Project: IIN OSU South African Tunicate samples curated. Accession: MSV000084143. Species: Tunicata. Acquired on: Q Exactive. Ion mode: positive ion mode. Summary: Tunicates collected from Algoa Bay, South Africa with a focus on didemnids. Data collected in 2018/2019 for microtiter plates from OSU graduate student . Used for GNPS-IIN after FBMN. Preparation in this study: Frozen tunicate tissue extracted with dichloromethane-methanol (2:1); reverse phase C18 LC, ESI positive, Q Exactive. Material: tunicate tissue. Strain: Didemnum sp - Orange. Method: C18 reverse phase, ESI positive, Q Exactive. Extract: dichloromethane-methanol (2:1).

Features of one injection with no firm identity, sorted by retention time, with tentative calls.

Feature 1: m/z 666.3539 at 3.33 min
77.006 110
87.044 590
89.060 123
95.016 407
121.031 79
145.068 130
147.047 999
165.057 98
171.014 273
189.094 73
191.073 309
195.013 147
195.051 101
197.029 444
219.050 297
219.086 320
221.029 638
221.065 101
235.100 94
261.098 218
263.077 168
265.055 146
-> Fragments with one fitting formula: 89.060 C4H9O2+, 87.044 C4H7O2+. Formula: undetermined. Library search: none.

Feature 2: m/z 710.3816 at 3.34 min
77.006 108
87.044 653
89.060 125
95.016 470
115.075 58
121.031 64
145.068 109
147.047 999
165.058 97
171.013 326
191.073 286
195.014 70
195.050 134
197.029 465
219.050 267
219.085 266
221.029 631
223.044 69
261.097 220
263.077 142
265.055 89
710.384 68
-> Fragments with one fitting formula: 115.075 C6H11O2+, 89.060 C4H9O2+, 87.044 C4H7O2+. Formula: undetermined. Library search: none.

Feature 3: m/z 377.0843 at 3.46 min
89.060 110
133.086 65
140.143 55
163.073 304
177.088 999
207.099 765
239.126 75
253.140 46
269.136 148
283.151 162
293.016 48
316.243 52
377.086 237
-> Ion formula probably C16H18NaO9+. This spectrum alone may not be enough to confirm it.
Peak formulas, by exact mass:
  89.060 C4H9O2+
  133.086 C6H13O3+
  163.073 C8H12NaO2+
  177.088 C9H14NaO2+ (C7H4O7 lost)
  377.086 precursor

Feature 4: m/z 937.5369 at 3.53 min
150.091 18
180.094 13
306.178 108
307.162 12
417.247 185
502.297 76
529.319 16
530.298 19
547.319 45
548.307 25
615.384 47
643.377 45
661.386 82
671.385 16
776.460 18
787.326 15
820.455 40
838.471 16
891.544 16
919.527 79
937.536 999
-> Mass differences fit H2O to 919.527. Fragments with one fitting formula: 150.091 C9H12NO+. Formula: undetermined. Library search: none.

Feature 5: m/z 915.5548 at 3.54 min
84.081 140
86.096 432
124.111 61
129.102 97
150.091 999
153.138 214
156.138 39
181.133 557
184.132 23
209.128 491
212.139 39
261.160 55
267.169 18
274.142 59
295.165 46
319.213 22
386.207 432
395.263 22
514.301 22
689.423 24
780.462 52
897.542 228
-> Mass differences fit H2O to 897.542. Fragments with one fitting formula: 153.138 C9H17N2+, 150.091 C9H12NO+, 129.102 C6H13N2O+, 124.111 C8H14N+, 86.096 C5H12N+, 84.081 C5H10N+. Often a marker: 86.096 (leucine or isoleucine immonium); isomers are possible. Formula: undetermined. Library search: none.

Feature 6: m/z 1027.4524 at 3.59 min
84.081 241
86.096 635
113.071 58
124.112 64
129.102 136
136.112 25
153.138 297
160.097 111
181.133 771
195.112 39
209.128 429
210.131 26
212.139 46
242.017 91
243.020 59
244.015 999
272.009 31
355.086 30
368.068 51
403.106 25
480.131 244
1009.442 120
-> Mass differences fit H2O to 1009.442. Fragments with one fitting formula: 160.097 C7H14NO3+, 153.138 C9H17N2+, 129.102 C6H13N2O+, 124.112 C8H14N+, 113.071 C5H9N2O+, 86.096 C5H12N+, 84.081 C5H10N+. Often a marker: 86.096 (leucine or isoleucine immonium), 84.081 (lysine or pipecolate immonium); isomers are possible. Formula: undetermined. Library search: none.

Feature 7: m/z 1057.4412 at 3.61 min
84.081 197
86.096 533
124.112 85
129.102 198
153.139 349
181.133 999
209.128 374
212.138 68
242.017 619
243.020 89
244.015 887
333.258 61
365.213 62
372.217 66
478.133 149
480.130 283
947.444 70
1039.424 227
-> Fragments with one fitting formula: 153.139 C9H17N2+, 129.102 C6H13N2O+, 124.112 C8H14N+, 86.096 C5H12N+, 84.081 C5H10N+. Often a marker: 86.096 (leucine or isoleucine immonium), 84.081 (lysine or pipecolate immonium); isomers are possible. Formula: undetermined. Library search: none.

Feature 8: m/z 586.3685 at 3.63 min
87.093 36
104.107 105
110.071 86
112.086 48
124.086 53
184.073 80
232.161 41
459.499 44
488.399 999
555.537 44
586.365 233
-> Fragments with one fitting formula: 124.086 C6H10N3+, 110.071 C5H8N3+, 104.107 C5H14NO+. Formula: undetermined. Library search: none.
